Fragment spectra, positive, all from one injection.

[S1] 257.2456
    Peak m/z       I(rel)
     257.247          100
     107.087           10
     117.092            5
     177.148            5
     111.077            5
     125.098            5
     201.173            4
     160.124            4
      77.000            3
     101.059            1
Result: Ion formula C16H33O2+; adduct and structure open. This scan alone may not settle the call. RT = 457 s

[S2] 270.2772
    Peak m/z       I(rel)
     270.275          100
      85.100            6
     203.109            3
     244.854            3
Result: Ion formula probably C17H36NO+. Estimated probability 0.88. RT = 465 s.
Peak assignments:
  m/z 270.275 C17H36NO+ (precursor)
  m/z 85.100 C6H13+

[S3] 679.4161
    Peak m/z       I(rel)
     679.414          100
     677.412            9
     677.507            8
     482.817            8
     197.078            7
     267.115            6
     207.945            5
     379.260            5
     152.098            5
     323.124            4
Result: Ion formula probably C39H60NaO8+. This ion alone may not settle the call. RT = 445 s

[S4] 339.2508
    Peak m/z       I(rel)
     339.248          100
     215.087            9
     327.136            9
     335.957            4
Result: Ion formula probably C18H36NaO4+. RT = 406 s

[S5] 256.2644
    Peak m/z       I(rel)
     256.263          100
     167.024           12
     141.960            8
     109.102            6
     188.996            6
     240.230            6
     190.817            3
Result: Ion formula probably C16H34NO+. This scan alone may not settle the call. RT = 425 s

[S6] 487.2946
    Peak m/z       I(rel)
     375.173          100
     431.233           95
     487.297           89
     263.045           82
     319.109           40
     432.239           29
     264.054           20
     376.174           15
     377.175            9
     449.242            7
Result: [M+H]+ of C29H43O4P; best candidate, uncertain: CC(C)(C)c1cc2c(c(C(C)(C)C)c1)OP(=O)(O)Oc1c(cc(C(C)(C)C)cc1C(C)(C)C)C2. Likely class: Organic phosphoric acids and derivatives. Estimated probability 0.55. RT = 412 s.
Candidates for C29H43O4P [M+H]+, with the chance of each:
  CC(C)(C)c1cc2c(c(C(C)(C)C)c1)OP(=O)(O)Oc1c(cc(C(C)(C)C)cc1C(C)(C)C)C2 (0.55)
  COP1(=O)Oc2c(cc(C(C)(C)C)cc2C(C)(C)C)-c2cc(C(C)(C)C)cc(C(C)(C)C)c2O1 (0.03)
  CC(C)(C)c1cc(C(C)(C)C)c2cc1Cc1cc(c(C(C)(C)C)cc1C(C)(C)C)OP(=O)(O)O2 (0.03)
  not listed (0.39)
Peak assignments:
  m/z 487.297 C29H44O4P+ (precursor)
  m/z 431.233 C25H36O4P+ (C4H8 lost)
  m/z 375.173 C21H28O4P+
  m/z 319.109 C17H20O4P+

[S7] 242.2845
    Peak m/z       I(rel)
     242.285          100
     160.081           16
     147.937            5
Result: Ion formula probably C16H36N+. This scan alone may not settle the call. RT = 477 s

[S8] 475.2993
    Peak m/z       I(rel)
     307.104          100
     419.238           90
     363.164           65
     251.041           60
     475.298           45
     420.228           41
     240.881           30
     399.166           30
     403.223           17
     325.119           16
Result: Ion formula probably C28H44O4P+. This scan alone may not settle the call. Some main peaks are unassigned, so the spectrum may be mixed. RT = 428 s

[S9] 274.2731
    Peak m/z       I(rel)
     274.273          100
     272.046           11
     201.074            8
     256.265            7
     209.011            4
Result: Ion formula probably C16H36NO2+. This scan alone may not settle the call. RT = 283 s

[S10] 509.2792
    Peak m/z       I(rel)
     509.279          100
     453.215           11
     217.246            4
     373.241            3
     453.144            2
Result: [M+Na]+ of C29H43O4P; best candidate, uncertain: CC(C)(C)c1cc2c(c(C(C)(C)C)c1)OP(=O)(O)Oc1c(cc(C(C)(C)C)cc1C(C)(C)C)C2. This ion alone may not settle the call. Estimated probability 0.51. RT = 413 s.
Peak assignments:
  m/z 509.279 C29H43NaO4P+ (precursor)
  m/z 453.215 C25H35NaO4P+ (C4H8 lost)

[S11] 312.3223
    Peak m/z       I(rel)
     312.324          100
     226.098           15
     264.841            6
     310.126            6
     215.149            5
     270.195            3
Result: Ion formula probably C20H42NO+. This scan alone may not settle the call. RT = 486 s

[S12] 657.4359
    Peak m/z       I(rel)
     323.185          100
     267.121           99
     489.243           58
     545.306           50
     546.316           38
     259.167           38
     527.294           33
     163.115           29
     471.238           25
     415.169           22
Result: [M+H]+ of C39H60O8; best candidate, uncertain: CC(C)(C)c1cc(CCC(=O)OCC(CO)(CO)COC(=O)CCc2cc(C(C)(C)C)c(O)c(C(C)(C)C)c2)cc(C(C)(C)C)c1O. This scan alone may not settle the call. Estimated probability 0.51. RT = 444 s.
Candidates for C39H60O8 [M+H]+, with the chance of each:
  CC(C)(C)c1cc(CCC(=O)OCC(CO)(CO)COC(=O)CCc2cc(C(C)(C)C)c(O)c(C(C)(C)C)c2)cc(C(C)(C)C)c1O (0.51)
  CC(C)(C)c1cc(CCC(=O)OCC(C)(COC(=O)CCc2cc(C(C)(C)C)c(O)c(C(C)(C)C)c2)C(O)O)cc(C(C)(C)C)c1O (0.03)
  not listed (0.46)
Peak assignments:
  m/z 545.306 C31H45O8+
  m/z 527.294 C31H43O7+
  m/z 489.243 C27H37O8+
  m/z 471.238 C27H35O7+
  m/z 415.169 C23H27O7+
  m/z 323.185 C18H27O5+
  m/z 267.121 C14H19O5+
  m/z 259.167 C17H23O2+

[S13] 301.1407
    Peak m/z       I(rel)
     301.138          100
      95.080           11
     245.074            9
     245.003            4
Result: Ion formula probably C16H22NaO4+. This scan alone may not settle the call. RT = 376 s

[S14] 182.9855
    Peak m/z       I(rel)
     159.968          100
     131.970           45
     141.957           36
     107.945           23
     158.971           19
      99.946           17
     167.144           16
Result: Reads as inorganic or metal-containing ion. Estimated probability 0.80. RT = 224 s

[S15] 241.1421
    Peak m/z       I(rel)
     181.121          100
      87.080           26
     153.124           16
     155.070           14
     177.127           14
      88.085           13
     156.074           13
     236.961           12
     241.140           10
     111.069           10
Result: Neutral losses: C2H4O2 to 181.121, CH2O2 + H2O to 177.127. By mass alone: 88.085 C3H10N3+. Candidate ion formulas, none certain: C13H21O4+, score 0.33. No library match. RT = 297 s

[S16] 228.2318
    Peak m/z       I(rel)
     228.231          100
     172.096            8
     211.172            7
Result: Ion formula probably C14H30NO+. This scan alone may not settle the call. RT = 439 s

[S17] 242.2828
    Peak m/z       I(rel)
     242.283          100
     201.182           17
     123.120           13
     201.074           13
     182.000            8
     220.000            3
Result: Ion formula probably C16H36N+. RT = 376 s

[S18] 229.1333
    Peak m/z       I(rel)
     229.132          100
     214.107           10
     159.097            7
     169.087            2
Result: Ion C14H17N2O+, likely [M+H]+ of C14H16N2O; structure open. This scan alone may not settle the call. Estimated probability 0.83. RT = 244 s

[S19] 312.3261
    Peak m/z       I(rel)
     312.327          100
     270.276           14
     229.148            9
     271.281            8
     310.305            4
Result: Ion formula probably C20H42NO+. RT = 487 s

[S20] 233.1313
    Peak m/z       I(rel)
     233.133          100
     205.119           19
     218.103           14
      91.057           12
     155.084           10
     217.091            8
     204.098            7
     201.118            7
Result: Ion formula C18H17+; adduct and structure open. This scan alone may not settle the call. RT = 247 s

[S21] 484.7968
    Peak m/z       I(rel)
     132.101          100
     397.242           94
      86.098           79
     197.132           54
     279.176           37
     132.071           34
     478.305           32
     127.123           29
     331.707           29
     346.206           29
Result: By mass alone: 127.123 C7H15N2+, 86.098 C5H12N+. Often a marker: 86.098 (leucine or isoleucine immonium); isomers are possible. No confident formula. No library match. RT = 232 s

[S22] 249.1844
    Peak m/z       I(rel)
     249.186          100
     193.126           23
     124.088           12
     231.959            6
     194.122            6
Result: Ion formula probably C16H25O2+. This scan alone may not settle the call. RT = 356 s

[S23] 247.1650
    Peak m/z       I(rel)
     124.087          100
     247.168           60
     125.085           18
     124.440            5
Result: Ion formula C12H19N6+; adduct and structure open. Estimated probability 0.92. RT = 426 s.
Peak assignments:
  m/z 247.168 C12H19N6+ (precursor)
  m/z 124.087 C6H10N3+

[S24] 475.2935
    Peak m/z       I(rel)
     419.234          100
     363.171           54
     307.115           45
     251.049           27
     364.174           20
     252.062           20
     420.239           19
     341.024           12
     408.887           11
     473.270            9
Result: Ion formula C28H44O4P+; adduct and structure open. This scan alone may not settle the call. RT = 429 s

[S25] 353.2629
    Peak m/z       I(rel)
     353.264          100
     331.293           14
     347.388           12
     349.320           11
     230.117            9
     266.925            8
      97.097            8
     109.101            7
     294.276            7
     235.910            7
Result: Ion formula C19H38NaO4+; adduct and structure open. This ion alone may not settle the call. RT = 431 s

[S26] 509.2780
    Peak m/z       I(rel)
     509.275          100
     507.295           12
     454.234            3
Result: Ion formula probably C29H43NaO4P+. This ion alone may not settle the call. RT = 411 s

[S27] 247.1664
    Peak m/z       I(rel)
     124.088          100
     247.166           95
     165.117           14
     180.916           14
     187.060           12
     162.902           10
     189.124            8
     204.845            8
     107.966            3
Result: Ion formula probably C16H23O2+. This scan alone may not settle the call. Estimated probability 0.81. RT = 500 s

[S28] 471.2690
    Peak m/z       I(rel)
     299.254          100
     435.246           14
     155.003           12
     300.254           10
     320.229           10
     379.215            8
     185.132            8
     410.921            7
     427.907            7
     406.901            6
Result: Probably LPG 15:0, C21H43O9P, as [M+H]+. This scan alone may not settle the call. Estimated probability 0.72. RT = 336 s.
Peak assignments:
  m/z 435.246 C21H40O7P+ (2 H2O lost)
  m/z 299.254 C18H35O3+
  m/z 185.132 C14H17+

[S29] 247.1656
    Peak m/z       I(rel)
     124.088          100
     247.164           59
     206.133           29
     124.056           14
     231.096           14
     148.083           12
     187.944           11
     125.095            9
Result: Ion formula C12H19N6+; adduct and structure open. This scan alone may not settle the call. Estimated probability 0.95. RT = 466 s.
Peak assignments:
  m/z 247.164 C12H19N6+ (precursor)
  m/z 124.088 C6H10N3+

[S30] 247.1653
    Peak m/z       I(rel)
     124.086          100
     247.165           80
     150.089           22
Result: Ion formula probably C12H19N6+. This scan alone may not settle the call. Estimated probability 0.86. RT = 390 s.
Peak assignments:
  m/z 247.165 C12H19N6+ (precursor)
  m/z 124.086 C6H10N3+

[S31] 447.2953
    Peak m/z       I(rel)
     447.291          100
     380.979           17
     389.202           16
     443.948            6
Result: Ion formula probably C21H44NaO8+. This ion alone may not settle the call. RT = 243 s

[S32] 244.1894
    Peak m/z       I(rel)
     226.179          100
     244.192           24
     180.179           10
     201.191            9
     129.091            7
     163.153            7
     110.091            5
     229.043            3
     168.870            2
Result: Ion formula probably C13H26NO3+. Estimated probability 0.81. RT = 244 s.
Peak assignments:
  m/z 244.192 C13H26NO3+ (precursor)
  m/z 226.179 C13H24NO2+ (H2O lost)
  m/z 129.091 C7H13O2+

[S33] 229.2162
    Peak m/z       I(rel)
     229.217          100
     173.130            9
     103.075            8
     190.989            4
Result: Ion formula probably C14H29O2+. RT = 418 s

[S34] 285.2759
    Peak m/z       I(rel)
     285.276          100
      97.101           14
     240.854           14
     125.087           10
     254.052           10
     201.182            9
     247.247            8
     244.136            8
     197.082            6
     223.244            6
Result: Ion formula C18H37O2+; adduct and structure open. This scan alone may not settle the call. RT = 491 s

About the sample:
Organism or sample type: Staphylococcus aureus
Instrument: maXis
Study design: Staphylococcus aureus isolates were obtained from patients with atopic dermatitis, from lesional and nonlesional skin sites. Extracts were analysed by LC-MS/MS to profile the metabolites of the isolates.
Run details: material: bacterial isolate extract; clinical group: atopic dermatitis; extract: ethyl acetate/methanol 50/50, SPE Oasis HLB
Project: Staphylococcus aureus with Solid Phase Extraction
Tags: metabolomics, LC-MS
